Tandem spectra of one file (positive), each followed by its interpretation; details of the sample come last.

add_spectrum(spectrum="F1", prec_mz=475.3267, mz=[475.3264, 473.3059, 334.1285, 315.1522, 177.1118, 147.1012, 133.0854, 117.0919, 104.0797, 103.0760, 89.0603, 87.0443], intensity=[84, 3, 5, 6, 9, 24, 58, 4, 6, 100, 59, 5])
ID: C24H44N4NaO4+; most likely C24H44N4O4 as [M+Na]+. No structure assigned. This ion alone may not settle the call. Retention time: 3.5 min.
Peak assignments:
- m/z 475.3264 C24H44N4NaO4+ (precursor)
- m/z 147.1012 C7H15O3+
- m/z 103.0760 C5H11O2+
- m/z 87.0443 C4H7O2+

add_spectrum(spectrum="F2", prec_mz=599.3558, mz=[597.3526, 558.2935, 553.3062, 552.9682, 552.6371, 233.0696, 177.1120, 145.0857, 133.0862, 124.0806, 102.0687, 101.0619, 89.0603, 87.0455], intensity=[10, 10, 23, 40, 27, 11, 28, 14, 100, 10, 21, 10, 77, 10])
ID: Fragments with one fitting formula: 145.0857 C7H13O3+, 133.0862 C6H13O3+. Commonly read as 133.0862 (polyethylene glycol unit), though other structures fit. Retention time: 4.4 min.

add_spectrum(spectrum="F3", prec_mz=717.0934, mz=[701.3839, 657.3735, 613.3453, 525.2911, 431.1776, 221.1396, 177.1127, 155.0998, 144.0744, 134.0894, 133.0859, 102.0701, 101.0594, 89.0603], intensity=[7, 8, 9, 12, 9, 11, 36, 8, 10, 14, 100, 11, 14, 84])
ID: Fragments with one fitting formula: 133.0859 C6H13O3+, 101.0594 C5H9O2+. Commonly read as 133.0859 (polyethylene glycol unit), though other structures fit. Retention time: 4.5 min.

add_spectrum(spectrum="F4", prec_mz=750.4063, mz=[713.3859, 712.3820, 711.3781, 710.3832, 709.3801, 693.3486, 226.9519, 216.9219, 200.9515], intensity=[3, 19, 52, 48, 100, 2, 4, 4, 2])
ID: Tentative formulas, best first: C37H61NNaO13+, score 0.09. Retention time: 12.1 min.

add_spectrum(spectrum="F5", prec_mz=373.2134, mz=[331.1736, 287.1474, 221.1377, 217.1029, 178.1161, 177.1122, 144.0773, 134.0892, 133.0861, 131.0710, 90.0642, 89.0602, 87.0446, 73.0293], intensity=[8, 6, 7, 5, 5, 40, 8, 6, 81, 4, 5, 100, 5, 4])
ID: Probably not a sample metabolite as such: magnesium adduct ion, MgC17H35NO4S+. Retention time: 3.8 min.

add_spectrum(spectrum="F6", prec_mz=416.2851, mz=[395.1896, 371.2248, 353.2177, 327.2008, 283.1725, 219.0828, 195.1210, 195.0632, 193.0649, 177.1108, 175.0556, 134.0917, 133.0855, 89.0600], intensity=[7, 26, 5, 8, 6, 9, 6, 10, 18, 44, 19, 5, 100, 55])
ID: Fragments with one fitting formula: 133.0855 C6H13O3+, 89.0600 C4H9O2+. Commonly read as 133.0855 (polyethylene glycol unit), 89.0600 (polyethylene glycol unit), though other structures fit. Retention time: 3.0 min.

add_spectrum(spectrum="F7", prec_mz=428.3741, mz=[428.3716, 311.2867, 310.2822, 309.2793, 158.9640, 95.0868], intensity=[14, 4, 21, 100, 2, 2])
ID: Tentative formulas, best first: C25H50NO4+, score 0.63. If right, neutral C25H49NO4, [M+H]+. Retention time: 6.9 min.

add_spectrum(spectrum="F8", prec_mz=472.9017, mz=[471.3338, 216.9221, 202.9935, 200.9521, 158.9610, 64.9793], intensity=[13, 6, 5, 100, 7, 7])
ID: Likely inorganic or metal-containing ion. Retention time: 10.9 min.

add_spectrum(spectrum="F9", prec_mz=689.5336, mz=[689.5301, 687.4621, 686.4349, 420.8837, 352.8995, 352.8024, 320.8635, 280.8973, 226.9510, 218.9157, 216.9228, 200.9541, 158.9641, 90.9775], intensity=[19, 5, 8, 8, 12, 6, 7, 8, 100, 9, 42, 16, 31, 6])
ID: Likely inorganic or metal-containing ion. Retention time: 9.7 min.

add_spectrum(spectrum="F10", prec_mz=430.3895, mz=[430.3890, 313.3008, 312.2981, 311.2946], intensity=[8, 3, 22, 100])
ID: Tentatively bis(2-hydroxyethyl)-methyl-(2-octadecanoyloxyethyl)azanium, CCCCCCCCCCCCCCCCCC(=O)OCC[N+](C)(CCO)CCO or a related isomer (C25H52NO4, [M]+). Retention time: 7.3 min.
Possible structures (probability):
- 0.62 bis(2-hydroxyethyl)-methyl-(2-octadecanoyloxyethyl)azanium, CCCCCCCCCCCCCCCCCC(=O)OCC[N+](C)(CCO)CCO as [M]+
- 0.04 2-(2-prop-2-enoxyethoxy)ethyl octadecanoate, C=CCOCCOCCOC(=O)CCCCCCCCCCCCCCCCC as [M+NH4]+
- 0.03 2-[2-[2-(methylamino)ethoxy]ethoxy]ethyl octadecanoate, CCCCCCCCCCCCCCCCCC(=O)OCCOCCOCCNC as [M+H]+
- 0.31 not listed
Peak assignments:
- m/z 430.3890 C25H52NO4+ (precursor)
- m/z 311.2946 C20H39O2+

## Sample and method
Source given for the study: Marine Sediment
Instrument: impact
Run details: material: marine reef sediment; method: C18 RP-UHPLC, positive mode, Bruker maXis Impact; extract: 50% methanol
Title: SEED Sediment Samples Dec 2018
